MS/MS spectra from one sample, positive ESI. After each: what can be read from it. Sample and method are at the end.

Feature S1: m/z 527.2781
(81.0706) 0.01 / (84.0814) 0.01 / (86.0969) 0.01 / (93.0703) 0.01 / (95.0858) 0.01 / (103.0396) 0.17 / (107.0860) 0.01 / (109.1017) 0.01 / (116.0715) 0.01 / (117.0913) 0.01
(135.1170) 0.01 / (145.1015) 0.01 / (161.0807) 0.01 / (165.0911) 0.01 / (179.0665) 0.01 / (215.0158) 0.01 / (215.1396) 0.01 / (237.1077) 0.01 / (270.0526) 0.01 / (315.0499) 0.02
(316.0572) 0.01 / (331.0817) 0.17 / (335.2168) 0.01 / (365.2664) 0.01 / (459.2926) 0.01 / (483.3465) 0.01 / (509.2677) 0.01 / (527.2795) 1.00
Low-mass fragments fit 103.0396 C4H7O3+, 84.0814 C5H10N+. Tentative formulas, best first: C29H39N2O7+, score 0.13. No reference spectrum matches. RT = 376 s

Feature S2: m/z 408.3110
(81.0705) 0.06 <C6H9+> / (93.0704) 0.04 / (95.0860) 0.07 <C7H11+> / (96.0450) 0.05 / (105.0704) 0.04 <C8H9+> / (107.0860) 0.05 <C8H11+> / (119.0859) 0.05 <C9H11+> / (121.1014) 0.04 <C9H13+> / (133.1015) 0.05 <C10H13+> / (135.1170) 0.04 <C10H15+>
(145.1013) 0.07 <C11H13+> / (147.1170) 0.05 <C11H15+> / (157.1013) 0.04 <C12H13+> / (159.1169) 0.08 <C12H15+> / (173.1322) 0.04 / (199.1484) 0.05 <C15H19+> / (213.1640) 0.08 <C16H21+ loss of C8H21NO4> / (227.1793) 0.05 / (241.1952) 0.04 / (280.2358) 0.05
(319.2421) 0.04 <C24H31+ loss of H11NO4> / (336.2403) 0.12 / (337.2527) 0.06 <C24H33O+ loss of H9NO3> / (354.2508) 0.31 / (355.2634) 1.00 <C24H35O2+ loss of 2 H2O + NH3> / (372.2613) 0.24 / (373.2738) 0.27 <C24H37O3+ loss of H2O + NH3> / (390.2713) 0.13
[M+NH4]+ of C24H38O4; a weak lead is 7alpha-hydroxy-3-oxo-5beta-cholan-24-oate, CC(CCC(=O)O)C1CCC2C3C(O)CC4CC(=O)CCC4(C)C3CCC12C or something close to it. RT = 382 s.
Ranked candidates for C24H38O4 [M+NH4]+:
Apocholic acid, CC(CCC(=O)O)C1CCC2=C3CCC4CC(O)CCC4(C)C3CC(O)C21C, p=30%
7alpha-hydroxy-3-oxo-5beta-cholan-24-oate, CC(CCC(=O)O)C1CCC2C3C(O)CC4CC(=O)CCC4(C)C3CCC12C, p=12%
other, p=58%

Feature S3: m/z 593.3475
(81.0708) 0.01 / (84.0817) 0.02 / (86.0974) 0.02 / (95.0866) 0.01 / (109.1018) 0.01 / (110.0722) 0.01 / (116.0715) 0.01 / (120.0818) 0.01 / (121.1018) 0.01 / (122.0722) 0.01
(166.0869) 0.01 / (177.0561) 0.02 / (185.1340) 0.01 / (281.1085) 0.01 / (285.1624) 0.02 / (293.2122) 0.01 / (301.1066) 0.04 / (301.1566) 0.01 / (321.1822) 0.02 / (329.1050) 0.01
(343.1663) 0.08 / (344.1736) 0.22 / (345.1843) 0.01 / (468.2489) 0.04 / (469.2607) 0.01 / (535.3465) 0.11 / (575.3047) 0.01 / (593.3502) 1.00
Low-mass fragments fit 116.0715 C5H10NO2+, 86.0974 C5H12N+, 84.0817 C5H10N+. Formula: undetermined. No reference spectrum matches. RT = 387 s

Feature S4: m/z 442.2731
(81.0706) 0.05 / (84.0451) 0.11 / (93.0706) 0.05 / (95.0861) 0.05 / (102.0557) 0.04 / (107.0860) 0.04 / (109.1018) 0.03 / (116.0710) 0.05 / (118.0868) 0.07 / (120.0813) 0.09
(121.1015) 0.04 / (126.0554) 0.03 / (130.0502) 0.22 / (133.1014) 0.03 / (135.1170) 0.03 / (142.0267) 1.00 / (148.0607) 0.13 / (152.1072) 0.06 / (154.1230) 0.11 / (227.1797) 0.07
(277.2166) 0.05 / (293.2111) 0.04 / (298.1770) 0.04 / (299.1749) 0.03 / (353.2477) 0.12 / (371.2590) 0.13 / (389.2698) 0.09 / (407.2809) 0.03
Tentative formulas, best first: C23H41NO5P+, score 0.56. If right, neutral C23H40NO5P, [M+H]+. If C23H41NO5P+: assigned ions: 353.2477 C17H38O5P+, 277.2166 C18H29O2+, 227.1797 C17H23+, 154.1230 C9H16NO+, 152.1072 C9H14NO+, 142.0267 C2H9NO4P+, 120.0813 C8H10N+, 118.0868 C5H12NO2+, 116.0710 C5H10NO2+, 95.0861 C7H11+, 93.0706 C7H9+, 84.0451 C4H6NO+, 81.0706 C6H9+. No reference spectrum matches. RT = 396 s

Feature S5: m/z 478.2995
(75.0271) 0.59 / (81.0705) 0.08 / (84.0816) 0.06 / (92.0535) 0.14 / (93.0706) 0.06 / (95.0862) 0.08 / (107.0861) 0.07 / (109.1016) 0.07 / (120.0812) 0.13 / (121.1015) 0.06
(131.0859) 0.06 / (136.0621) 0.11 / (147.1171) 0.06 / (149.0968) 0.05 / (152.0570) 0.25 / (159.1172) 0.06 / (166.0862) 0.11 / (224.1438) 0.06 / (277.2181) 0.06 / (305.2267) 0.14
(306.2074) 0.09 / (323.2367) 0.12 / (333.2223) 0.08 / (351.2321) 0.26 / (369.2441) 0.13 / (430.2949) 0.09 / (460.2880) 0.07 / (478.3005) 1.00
Losses from the precursor: H2O to 460.2880. Low-mass fragments fit 159.1172 C12H15+, 149.0968 C10H13O+, 147.1171 C11H15+, 136.0621 C5H6N5+, 131.0859 C10H11+, 121.1015 C9H13+, 120.0812 C8H10N+, 109.1016 C8H13+, 107.0861 C8H11+, 95.0862 C7H11+, 93.0706 C7H9+, 84.0816 C5H10N+, 81.0705 C6H9+. Often a marker: 136.0621 (protonated adenine), 120.0812 (phenylalanine immonium); isomers are possible. Formula: undetermined. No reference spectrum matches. RT = 402 s

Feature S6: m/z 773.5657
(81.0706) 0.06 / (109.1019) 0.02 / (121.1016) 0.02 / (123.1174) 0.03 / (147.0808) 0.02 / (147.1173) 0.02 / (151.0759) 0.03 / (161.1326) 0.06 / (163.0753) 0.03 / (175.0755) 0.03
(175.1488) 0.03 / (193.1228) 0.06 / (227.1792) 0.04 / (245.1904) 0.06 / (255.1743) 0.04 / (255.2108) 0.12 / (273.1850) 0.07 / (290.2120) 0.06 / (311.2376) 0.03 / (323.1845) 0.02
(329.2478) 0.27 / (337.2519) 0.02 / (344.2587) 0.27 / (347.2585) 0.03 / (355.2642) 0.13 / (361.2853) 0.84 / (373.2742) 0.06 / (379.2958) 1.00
Low-mass fragments fit 161.1326 C12H17+, 81.0706 C6H9+. Formula: undetermined. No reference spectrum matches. RT = 404 s

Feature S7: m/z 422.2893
(81.0707) 0.02 / (93.0707) 0.02 / (95.0861) 0.02 / (107.0860) 0.02 / (109.1018) 0.02 / (110.0606) 0.04 / (119.0859) 0.02 / (123.0557) 0.11 / (124.0592) 0.04 / (145.1015) 0.02
(173.1173) 0.03 / (199.1485) 0.02 / (209.1328) 0.08 <C16H17+> / (227.1434) 0.05 <C16H19O+ loss of C8H21NO4> / (243.1385) 0.04 / (251.1801) 0.02 / (269.1537) 0.02 / (281.1902) 0.03 / (293.1896) 0.02 / (299.2008) 0.08
(315.2105) 0.02 / (323.2373) 0.05 <C23H31O+ loss of CH9NO4> / (333.2216) 0.14 <C24H29O+ loss of H11NO4> / (351.2324) 0.35 <C24H31O2+ loss of H9NO3> / (369.2429) 1.00 <C24H33O3+ loss of 2 H2O + NH3> / (387.2534) 0.16 <C24H35O4+ loss of H2O + NH3> / (405.2642) 0.03 / (422.2932) 0.18 <C24H40NO5+ precursor>
[M+NH4]+ of C24H36O5; a weak lead is 3a-7,12-diketo-cholanic-acid, CC(CCC(=O)O)C1CCC2C3C(=O)CC4CC(O)CCC4(C)C3CC(=O)C12C or something close to it. Likely class: Steroids and steroid derivatives. RT = 418 s.
Ranked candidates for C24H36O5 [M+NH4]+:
3a-7,12-diketo-cholanic-acid, CC(CCC(=O)O)C1CCC2C3C(=O)CC4CC(O)CCC4(C)C3CC(=O)C12C, p=45%
other, p=55%

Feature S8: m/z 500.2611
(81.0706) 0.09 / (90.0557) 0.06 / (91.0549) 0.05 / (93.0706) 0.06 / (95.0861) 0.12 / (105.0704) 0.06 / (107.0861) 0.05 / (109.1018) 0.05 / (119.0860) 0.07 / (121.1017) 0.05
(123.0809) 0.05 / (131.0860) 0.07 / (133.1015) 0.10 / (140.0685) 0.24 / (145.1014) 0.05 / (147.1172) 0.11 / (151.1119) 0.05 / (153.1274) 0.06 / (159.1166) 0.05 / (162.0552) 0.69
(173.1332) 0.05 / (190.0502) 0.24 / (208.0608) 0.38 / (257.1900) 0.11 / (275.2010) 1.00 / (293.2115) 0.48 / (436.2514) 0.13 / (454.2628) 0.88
Low-mass fragments fit 159.1166 C12H15+, 147.1172 C11H15+, 145.1014 C11H13+, 133.1015 C10H13+, 131.0860 C10H11+, 119.0860 C9H11+, 105.0704 C8H9+, 95.0861 C7H11+, 93.0706 C7H9+, 90.0557 C3H8NO2+, 81.0706 C6H9+. Formula: undetermined. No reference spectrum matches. RT = 438 s

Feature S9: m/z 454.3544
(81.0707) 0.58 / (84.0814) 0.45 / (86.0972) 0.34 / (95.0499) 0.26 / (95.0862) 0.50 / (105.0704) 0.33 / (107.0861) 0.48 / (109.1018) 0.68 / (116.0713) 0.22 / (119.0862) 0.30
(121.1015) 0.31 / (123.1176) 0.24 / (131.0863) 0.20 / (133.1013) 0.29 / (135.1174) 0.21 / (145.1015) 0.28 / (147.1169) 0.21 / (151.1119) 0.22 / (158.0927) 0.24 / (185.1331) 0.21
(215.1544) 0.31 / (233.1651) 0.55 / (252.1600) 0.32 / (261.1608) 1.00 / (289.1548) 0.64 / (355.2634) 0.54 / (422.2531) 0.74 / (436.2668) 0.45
Low-mass fragments fit 158.0927 C6H12N3O2+, 147.1169 C11H15+, 145.1015 C11H13+, 135.1174 C10H15+, 133.1013 C10H13+, 131.0863 C10H11+, 123.1176 C9H15+, 121.1015 C9H13+, 119.0862 C9H11+, 116.0713 C5H10NO2+, 109.1018 C8H13+, 107.0861 C8H11+, 105.0704 C8H9+, 95.0862 C7H11+, 95.0499 C6H7O+, 86.0972 C5H12N+, 84.0814 C5H10N+, 81.0707 C6H9+. Often a marker: 86.0972 (leucine or isoleucine immonium), 84.0814 (lysine or pipecolate immonium); isomers are possible. Formula: undetermined. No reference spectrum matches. RT = 440 s

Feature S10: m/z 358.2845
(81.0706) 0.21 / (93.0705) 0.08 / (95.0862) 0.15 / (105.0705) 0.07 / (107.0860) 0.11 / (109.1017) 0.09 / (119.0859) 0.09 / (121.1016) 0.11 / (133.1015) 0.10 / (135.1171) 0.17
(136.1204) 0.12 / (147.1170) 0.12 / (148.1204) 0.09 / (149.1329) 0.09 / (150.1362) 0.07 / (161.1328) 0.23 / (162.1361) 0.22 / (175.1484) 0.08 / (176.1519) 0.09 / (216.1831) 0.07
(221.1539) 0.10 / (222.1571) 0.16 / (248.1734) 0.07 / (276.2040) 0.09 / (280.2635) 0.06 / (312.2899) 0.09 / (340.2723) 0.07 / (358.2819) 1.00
Low-mass fragments fit 161.1328 C12H17+, 149.1329 C11H17+, 147.1170 C11H15+, 135.1171 C10H15+, 133.1015 C10H13+, 121.1016 C9H13+, 119.0859 C9H11+, 109.1017 C8H13+, 107.0860 C8H11+, 105.0705 C8H9+, 95.0862 C7H11+, 93.0705 C7H9+, 81.0706 C6H9+. Formula: undetermined. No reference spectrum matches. RT = 442 s

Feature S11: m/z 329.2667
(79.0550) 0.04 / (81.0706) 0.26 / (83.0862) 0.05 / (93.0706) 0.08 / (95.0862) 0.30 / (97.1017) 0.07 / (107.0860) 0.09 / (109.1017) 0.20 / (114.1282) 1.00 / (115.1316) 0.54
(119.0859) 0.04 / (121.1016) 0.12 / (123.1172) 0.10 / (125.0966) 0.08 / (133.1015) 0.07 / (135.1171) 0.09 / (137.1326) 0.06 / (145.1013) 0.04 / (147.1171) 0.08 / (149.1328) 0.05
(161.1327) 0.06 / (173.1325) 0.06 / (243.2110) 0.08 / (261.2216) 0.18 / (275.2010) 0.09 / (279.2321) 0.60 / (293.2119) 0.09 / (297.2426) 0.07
Low-mass fragments fit 125.0966 C8H13O+, 123.1172 C9H15+, 121.1016 C9H13+, 114.1282 C7H16N+, 109.1017 C8H13+, 107.0860 C8H11+, 97.1017 C7H13+, 95.0862 C7H11+, 93.0706 C7H9+, 83.0862 C6H11+, 81.0706 C6H9+. Formula: undetermined. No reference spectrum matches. RT = 448 s

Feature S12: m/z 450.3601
(81.0706) 0.07 <C6H9+> / (95.0861) 0.07 <C7H11+> / (97.1019) 0.05 <C7H13+> / (105.0703) 0.05 <C8H9+> / (107.0861) 0.05 <C8H11+> / (109.1018) 0.05 <C8H13+> / (119.0861) 0.05 <C9H11+> / (121.1017) 0.06 <C9H13+> / (133.1017) 0.06 <C10H13+> / (135.1173) 0.05 <C10H15+>
(145.1014) 0.07 <C11H13+> / (147.1172) 0.05 <C11H15+> / (159.1173) 0.08 <C12H15+> / (161.1328) 0.05 <C12H17+> / (165.0912) 0.05 <C10H13O2+> / (173.1330) 0.04 / (199.1488) 0.04 <C15H19+> / (213.1642) 0.08 <C16H21+> / (215.1797) 0.04 / (227.1798) 0.06 <C17H23+>
(241.1958) 0.07 <C18H25+> / (255.2105) 0.06 / (355.2635) 0.04 / (379.2999) 0.04 / (397.3108) 1.00 <C27H41O2+ loss of 2 H2O + NH3> / (409.2345) 0.04 / (414.3048) 0.10 / (415.3213) 0.32 <C27H43O3+ loss of H2O + NH3>
Likely formula C27H44O4 ([M+NH4]+, ion C27H48NO4+). Likely class: Steroids and steroid derivatives. RT = 453 s.
Ranked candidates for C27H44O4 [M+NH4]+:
3beta,7alpha-Dihydroxy-5-cholestenoate, CC(CCCC(C)C1CCC2C3C(O)C=C4CC(O)CCC4(C)C3CCC12C)C(=O)O, p=17%
CC(CCCC(C)C1CCC2C3=CCC4CC(O)CCC4(C)C3CC(O)C21C)C(=O)O (in silico), p=3%
other, p=80%

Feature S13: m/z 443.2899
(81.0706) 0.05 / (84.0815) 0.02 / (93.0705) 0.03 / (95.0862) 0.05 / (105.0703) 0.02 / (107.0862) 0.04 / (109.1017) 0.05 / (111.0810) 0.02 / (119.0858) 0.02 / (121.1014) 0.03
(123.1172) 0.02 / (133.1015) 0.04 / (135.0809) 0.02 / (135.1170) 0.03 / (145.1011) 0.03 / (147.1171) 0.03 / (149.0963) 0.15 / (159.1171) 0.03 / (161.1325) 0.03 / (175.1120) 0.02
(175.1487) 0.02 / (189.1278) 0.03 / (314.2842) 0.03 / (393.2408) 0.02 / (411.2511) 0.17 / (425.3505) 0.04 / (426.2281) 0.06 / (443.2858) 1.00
Low-mass fragments fit 161.1325 C12H17+, 159.1171 C12H15+, 147.1171 C11H15+, 145.1011 C11H13+, 135.1170 C10H15+, 135.0809 C9H11O+, 133.1015 C10H13+, 123.1172 C9H15+, 121.1014 C9H13+, 119.0858 C9H11+, 111.0810 C7H11O+, 109.1017 C8H13+, 107.0862 C8H11+, 105.0703 C8H9+, 95.0862 C7H11+, 93.0705 C7H9+, 84.0815 C5H10N+, 81.0706 C6H9+. Formula: undetermined. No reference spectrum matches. RT = 454 s

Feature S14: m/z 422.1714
(96.0449) 0.02 / (128.1072) 0.02 / (206.0839) 0.04 / (207.0916) 0.01 / (235.0868) 0.02 / (247.0866) 0.01 / (263.0816) 1.00 <C16H11N2O2+ loss of C7H13NO3> / (281.0922) 0.50 <C16H13N2O3+ loss of C7H11NO2> / (309.0870) 0.75 <C17H13N2O4+ loss of C6H11NO> / (376.1657) 0.16 <C22H22N3O3+ loss of CH2O2>
(404.1608) 0.05 <C23H22N3O4+ loss of H2O> / (422.1712) 0.49 <C23H24N3O5+ precursor>
Likely formula C23H23N3O5 ([M+H]+, ion C23H24N3O5+). RT = 463 s.
Ranked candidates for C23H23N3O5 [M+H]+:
CC(C)CC(NC(=O)c1cc2c([nH]c3ccccc32)c(-c2ccc(CO)o2)n1)C(=O)O (in silico), p=11%
CCC(C)C(NC(=O)c1cc2c([nH]c3ccccc32)c(-c2ccc(CO)o2)n1)C(=O)O (in silico), p=8%
other, p=81%

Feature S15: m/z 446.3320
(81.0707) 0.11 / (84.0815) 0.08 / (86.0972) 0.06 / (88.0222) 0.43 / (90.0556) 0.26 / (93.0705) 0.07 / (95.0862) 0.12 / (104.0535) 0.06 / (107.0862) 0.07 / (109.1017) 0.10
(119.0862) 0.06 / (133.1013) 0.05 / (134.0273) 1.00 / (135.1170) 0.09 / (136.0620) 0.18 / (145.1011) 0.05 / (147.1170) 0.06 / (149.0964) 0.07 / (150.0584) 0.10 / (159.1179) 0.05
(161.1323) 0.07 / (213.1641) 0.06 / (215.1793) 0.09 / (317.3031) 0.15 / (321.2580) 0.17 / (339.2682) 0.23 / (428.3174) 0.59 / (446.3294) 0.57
Low-mass fragments fit 161.1323 C12H17+, 159.1179 C12H15+, 149.0964 C10H13O+, 147.1170 C11H15+, 145.1011 C11H13+, 136.0620 C5H6N5+, 135.1170 C10H15+, 133.1013 C10H13+, 119.0862 C9H11+, 109.1017 C8H13+, 107.0862 C8H11+, 95.0862 C7H11+, 93.0705 C7H9+, 90.0556 C3H8NO2+, 86.0972 C5H12N+, 84.0815 C5H10N+, 81.0707 C6H9+. Often a marker: 136.0620 (protonated adenine); isomers are possible. Formula: undetermined. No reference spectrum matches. RT = 474 s

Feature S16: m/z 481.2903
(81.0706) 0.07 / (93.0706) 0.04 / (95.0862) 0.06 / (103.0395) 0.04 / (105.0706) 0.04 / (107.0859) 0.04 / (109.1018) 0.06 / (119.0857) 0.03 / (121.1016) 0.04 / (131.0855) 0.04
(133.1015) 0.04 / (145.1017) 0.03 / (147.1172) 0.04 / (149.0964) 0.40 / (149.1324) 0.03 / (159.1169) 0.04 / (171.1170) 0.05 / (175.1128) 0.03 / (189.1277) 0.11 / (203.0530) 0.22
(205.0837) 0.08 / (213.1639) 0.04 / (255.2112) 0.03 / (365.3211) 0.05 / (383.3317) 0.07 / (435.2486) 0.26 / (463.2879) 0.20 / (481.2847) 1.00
Losses from the precursor: C2H6O to 435.2486. Low-mass fragments fit 171.1170 C13H15+, 159.1169 C12H15+, 149.1324 C11H17+, 147.1172 C11H15+, 145.1017 C11H13+, 133.1015 C10H13+, 131.0855 C10H11+, 121.1016 C9H13+, 119.0857 C9H11+, 109.1018 C8H13+, 107.0859 C8H11+, 105.0706 C8H9+, 103.0395 C4H7O3+, 95.0862 C7H11+, 93.0706 C7H9+, 81.0706 C6H9+. Formula: undetermined. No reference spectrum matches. RT = 474 s

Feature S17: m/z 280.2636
(79.0550) 0.04 <C6H7+> / (81.0706) 0.12 <C6H9+ loss of C12H25NO> / (82.0660) 0.03 <C5H8N+ loss of C13H26O> / (82.0737) 0.03 / (83.0863) 0.04 <C6H11+ loss of C12H23NO> / (86.0606) 0.02 <C4H8NO+ loss of C14H26> / (91.0549) 0.02 <C7H7+ loss of C11H27NO> / (93.0705) 0.04 <C7H9+ loss of C11H25NO> / (95.0861) 0.13 <C7H11+ loss of C11H23NO> / (96.0814) 0.02 <C6H10N+ loss of C12H24O>
(96.0895) 0.04 / (97.1015) 0.02 <C7H13+ loss of C11H21NO> / (107.0860) 0.03 <C8H11+ loss of C10H23NO> / (109.1017) 0.06 <C8H13+ loss of C10H21NO> / (110.1049) 0.02 / (119.0861) 0.02 <C9H11+ loss of C9H23NO> / (121.1017) 0.03 <C9H13+ loss of C9H21NO> / (123.1173) 0.03 <C9H15+ loss of C9H19NO> / (133.1011) 0.01 <C10H13+ loss of C8H21NO> / (135.1171) 0.03 <C10H15+ loss of C8H19NO>
(147.1168) 0.01 <C11H15+ loss of C7H19NO> / (148.1201) 0.01 / (149.1321) 0.01 <C11H17+ loss of C7H17NO> / (244.2137) 0.01 / (250.2531) 0.09 <C17H32N+ loss of CH2O> / (262.2249) 0.01 / (262.2525) 0.08 <C18H32N+ loss of H2O> / (280.2636) 1.00 <C18H34NO+ precursor>
A weak lead: SPB 18:2;O2, C18H35NO2, [M+H-H2O]+. RT = 490 s

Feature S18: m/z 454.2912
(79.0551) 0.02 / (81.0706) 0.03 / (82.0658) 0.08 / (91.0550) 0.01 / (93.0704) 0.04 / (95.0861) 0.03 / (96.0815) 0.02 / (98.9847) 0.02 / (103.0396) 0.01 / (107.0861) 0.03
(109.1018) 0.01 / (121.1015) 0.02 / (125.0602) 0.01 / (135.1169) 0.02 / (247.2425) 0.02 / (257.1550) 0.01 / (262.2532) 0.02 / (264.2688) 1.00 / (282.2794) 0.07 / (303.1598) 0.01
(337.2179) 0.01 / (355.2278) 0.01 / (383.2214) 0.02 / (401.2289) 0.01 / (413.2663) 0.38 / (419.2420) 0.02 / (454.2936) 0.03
Low-mass fragments fit 82.0658 C5H8N+. Tentative formulas, best first: C23H40N3O6+, score 0.35. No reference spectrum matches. RT = 495 s

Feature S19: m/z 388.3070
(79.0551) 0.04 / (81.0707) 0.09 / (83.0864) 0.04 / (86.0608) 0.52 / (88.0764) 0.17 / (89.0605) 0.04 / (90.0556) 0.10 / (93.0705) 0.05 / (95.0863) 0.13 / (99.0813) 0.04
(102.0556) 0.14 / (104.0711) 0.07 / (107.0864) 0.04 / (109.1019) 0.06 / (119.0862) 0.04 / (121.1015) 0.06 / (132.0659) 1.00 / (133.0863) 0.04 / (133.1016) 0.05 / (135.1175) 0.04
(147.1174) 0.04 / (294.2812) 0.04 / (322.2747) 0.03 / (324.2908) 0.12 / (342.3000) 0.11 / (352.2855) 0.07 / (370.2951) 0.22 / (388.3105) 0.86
Losses from the precursor: CH2O2 + H2O to 324.2908. Tentative formulas, best first: C21H42NO5+, score 0.90. If right, neutral C21H41NO5, [M+H]+. If C21H42NO5+: peaks explained: 370.2951 C21H40NO4+, 352.2855 C21H38NO3+, 342.3000 C20H40NO3+, 324.2908 C20H38NO2+, 294.2812 C19H36NO+, 135.1175 C10H15+, 133.1016 C10H13+, 132.0659 C5H10NO3+, 121.1015 C9H13+, 109.1019 C8H13+, 107.0864 C8H11+, 104.0711 C4H10NO2+, 102.0556 C4H8NO2+, 95.0863 C7H11+, 93.0705 C7H9+, 90.0556 C3H8NO2+, 88.0764 C4H10NO+, 86.0608 C4H8NO+, 81.0707 C6H9+. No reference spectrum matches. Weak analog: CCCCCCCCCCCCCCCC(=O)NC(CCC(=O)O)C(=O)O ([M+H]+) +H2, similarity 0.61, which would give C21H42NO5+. RT = 505 s

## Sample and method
Organism: Mus musculus
Mass spectrometer: Q Exactive
Study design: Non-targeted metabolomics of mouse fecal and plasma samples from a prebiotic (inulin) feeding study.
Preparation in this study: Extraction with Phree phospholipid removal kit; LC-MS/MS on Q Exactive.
This injection: material: feces; extract: Phree phospholipid removal kit; treatment: inulin prebiotic
Project: Plasma and Fecal Samples
Keywords: metabolomics, plasma
MassIVE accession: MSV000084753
